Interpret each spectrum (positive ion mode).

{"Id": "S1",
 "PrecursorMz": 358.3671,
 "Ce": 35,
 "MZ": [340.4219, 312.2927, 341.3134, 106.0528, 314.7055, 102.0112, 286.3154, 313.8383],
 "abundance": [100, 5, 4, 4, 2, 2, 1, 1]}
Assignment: Tentative composition C22H48NO2+. Much of the strong signal is not assigned to this ion. Observed at 490 s.

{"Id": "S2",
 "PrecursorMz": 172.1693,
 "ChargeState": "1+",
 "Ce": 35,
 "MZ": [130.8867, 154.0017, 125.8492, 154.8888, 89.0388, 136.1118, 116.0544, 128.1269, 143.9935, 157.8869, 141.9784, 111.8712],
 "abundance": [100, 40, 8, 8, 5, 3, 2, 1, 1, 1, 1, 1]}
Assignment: Tentative composition C10H22NO+. This scan alone may not settle the call. Much of the strong signal is not assigned to this ion. The spectrum may be mixed. Observed at 494 s.

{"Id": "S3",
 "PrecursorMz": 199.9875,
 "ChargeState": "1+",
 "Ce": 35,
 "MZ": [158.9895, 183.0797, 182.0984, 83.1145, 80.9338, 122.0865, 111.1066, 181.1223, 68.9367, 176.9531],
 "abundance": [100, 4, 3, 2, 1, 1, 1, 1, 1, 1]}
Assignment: Likely inorganic or metal-containing ion. This scan alone may not settle the call. Observed at 516 s.

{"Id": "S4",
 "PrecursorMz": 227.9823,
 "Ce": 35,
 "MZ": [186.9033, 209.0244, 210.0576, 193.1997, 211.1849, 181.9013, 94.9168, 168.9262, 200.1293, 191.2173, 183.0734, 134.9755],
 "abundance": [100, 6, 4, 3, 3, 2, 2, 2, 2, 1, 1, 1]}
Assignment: Likely inorganic or metal-containing ion. This scan alone may not settle the call. Observed at 497 s.

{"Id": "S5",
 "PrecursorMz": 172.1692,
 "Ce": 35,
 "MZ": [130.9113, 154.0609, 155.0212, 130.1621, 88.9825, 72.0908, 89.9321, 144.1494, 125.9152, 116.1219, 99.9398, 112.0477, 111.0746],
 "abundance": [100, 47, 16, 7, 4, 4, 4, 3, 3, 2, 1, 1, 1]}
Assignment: Tentative composition C10H22NO+. This scan alone may not settle the call. Much of the strong signal is not assigned to this ion. Observed at 492 s.

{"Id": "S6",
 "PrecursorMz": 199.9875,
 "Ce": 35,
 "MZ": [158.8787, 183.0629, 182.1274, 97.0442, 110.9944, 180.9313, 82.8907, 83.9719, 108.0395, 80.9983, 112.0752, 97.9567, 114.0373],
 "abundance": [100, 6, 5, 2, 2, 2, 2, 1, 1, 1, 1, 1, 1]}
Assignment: Likely inorganic or metal-containing ion. This scan alone may not settle the call. Observed at 493 s.

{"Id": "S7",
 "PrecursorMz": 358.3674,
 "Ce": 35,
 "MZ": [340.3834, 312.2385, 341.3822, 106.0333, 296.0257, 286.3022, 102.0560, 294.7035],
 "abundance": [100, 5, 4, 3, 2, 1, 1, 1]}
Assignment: Tentative composition C22H48NO2+. Much of the strong signal is not assigned to this ion. Observed at 516 s.

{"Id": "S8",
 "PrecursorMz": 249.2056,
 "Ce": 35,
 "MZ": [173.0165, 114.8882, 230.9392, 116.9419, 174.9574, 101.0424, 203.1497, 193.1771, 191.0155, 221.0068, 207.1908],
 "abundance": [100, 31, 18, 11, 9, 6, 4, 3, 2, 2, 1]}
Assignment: Likely inorganic or metal-containing ion. This scan alone may not settle the call. Observed at 492 s.

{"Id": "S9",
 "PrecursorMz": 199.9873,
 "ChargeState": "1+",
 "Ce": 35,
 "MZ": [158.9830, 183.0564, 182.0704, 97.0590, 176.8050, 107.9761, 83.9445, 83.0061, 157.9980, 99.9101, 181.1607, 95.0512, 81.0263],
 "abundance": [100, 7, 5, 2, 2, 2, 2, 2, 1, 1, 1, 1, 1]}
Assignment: Likely inorganic or metal-containing ion. This scan alone may not settle the call. The spectrum may be mixed. Observed at 514 s.

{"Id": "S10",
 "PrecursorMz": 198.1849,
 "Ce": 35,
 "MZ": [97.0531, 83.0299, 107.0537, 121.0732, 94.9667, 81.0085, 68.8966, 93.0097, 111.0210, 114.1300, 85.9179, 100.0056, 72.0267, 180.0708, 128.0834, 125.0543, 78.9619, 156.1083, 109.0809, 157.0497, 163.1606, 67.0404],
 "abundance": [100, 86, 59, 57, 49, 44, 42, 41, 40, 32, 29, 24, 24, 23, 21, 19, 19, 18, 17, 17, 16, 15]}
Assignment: Tentative composition C12H24NO+. Much of the strong signal is not assigned to this ion. Observed at 499 s.

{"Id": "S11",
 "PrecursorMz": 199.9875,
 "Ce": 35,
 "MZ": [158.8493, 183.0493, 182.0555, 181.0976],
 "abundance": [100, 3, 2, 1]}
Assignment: Likely inorganic or metal-containing ion. This scan alone may not settle the call. Observed at 490 s.

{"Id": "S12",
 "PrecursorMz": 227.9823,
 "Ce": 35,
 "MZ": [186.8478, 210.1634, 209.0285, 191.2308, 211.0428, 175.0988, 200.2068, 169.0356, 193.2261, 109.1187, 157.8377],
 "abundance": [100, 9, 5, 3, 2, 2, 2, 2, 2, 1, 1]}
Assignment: Likely inorganic or metal-containing ion. This scan alone may not settle the call. Observed at 499 s.

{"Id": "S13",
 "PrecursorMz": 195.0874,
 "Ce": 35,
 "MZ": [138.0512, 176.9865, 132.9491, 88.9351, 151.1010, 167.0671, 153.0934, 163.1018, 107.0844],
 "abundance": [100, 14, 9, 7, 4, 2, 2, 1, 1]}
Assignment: Tentative composition C8H11N4O2+. This scan alone may not settle the call. Much of the strong signal is not assigned to this ion. Observed at 511 s.

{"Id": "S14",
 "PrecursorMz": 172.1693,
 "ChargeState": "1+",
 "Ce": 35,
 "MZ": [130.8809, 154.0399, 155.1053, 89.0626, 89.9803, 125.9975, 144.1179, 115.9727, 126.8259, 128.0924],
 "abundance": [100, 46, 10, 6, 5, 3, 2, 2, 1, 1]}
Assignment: Tentative composition C10H22NO+. Much of the strong signal is not assigned to this ion. The spectrum may be mixed. Observed at 516 s.

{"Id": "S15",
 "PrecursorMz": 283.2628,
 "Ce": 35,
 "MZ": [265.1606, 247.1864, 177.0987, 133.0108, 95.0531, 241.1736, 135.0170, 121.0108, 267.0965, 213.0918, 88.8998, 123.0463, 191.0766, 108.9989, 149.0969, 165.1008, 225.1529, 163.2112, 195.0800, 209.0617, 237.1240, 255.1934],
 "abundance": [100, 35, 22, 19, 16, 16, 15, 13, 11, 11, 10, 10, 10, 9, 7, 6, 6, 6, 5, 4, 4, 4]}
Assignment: Tentative composition C18H35O2+. Much of the strong signal is not assigned to this ion. The spectrum may be mixed. Observed at 512 s.

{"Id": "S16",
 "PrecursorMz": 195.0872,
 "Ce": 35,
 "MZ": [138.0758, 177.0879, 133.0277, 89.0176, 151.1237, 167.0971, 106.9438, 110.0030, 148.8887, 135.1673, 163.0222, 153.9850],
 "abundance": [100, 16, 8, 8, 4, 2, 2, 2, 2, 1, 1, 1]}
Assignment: Tentative composition C8H11N4O2+. This scan alone may not settle the call. Much of the strong signal is not assigned to this ion. Observed at 514 s.

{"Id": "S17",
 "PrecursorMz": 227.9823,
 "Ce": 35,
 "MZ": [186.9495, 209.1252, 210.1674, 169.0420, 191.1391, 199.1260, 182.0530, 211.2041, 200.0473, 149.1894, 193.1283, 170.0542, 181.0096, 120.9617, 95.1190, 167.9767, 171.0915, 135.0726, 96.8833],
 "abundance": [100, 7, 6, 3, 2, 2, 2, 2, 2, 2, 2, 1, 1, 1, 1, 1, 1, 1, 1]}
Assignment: Likely inorganic or metal-containing ion. This scan alone may not settle the call. Observed at 525 s.

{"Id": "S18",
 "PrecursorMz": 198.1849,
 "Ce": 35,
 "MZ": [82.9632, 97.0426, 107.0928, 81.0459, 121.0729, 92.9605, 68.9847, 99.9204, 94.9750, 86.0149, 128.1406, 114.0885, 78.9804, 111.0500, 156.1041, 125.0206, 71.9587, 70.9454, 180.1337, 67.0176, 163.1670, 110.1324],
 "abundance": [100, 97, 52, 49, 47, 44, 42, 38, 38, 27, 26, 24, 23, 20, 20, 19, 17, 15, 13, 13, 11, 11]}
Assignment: Tentative composition C12H24NO+. This scan alone may not settle the call. Much of the strong signal is not assigned to this ion. Observed at 497 s.

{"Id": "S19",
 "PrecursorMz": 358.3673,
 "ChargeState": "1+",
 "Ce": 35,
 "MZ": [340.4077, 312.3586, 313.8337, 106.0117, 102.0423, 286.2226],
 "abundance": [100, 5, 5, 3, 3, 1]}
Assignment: Tentative composition C22H48NO2+. Much of the strong signal is not assigned to this ion. Observed at 519 s.

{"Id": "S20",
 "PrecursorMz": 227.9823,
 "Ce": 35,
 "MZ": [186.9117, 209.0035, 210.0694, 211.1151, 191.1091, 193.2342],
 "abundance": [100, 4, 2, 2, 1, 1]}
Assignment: Likely inorganic or metal-containing ion. This scan alone may not settle the call. Observed at 520 s.

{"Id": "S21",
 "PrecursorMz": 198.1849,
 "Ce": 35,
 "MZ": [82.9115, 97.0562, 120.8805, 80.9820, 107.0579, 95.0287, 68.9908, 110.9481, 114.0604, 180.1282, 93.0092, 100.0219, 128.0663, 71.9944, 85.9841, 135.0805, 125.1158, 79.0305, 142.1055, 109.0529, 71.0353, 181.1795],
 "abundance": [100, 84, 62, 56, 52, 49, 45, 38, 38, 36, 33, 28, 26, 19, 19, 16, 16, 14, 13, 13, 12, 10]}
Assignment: Tentative composition C12H24NO+. This scan alone may not settle the call. Much of the strong signal is not assigned to this ion. Observed at 525 s.

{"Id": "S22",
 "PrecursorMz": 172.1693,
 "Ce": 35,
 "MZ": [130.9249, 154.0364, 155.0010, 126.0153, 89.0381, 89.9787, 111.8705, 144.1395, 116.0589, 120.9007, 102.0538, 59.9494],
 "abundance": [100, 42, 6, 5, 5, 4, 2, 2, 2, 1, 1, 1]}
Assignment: Tentative composition C10H22NO+. Much of the strong signal is not assigned to this ion. Observed at 518 s.

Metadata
Listed for the study as a whole: Petroselinum crispum, blank sample
Acquired on: LTQ-FT (Thermo Fisher Scientific)
Sample metadata: tissue: shoot; cultivar: Paramount; treatment: greenhouse grown, 15N labeled; organism: Petroselinum crispum
Dataset: LC-MS analysis of parsley
Accession: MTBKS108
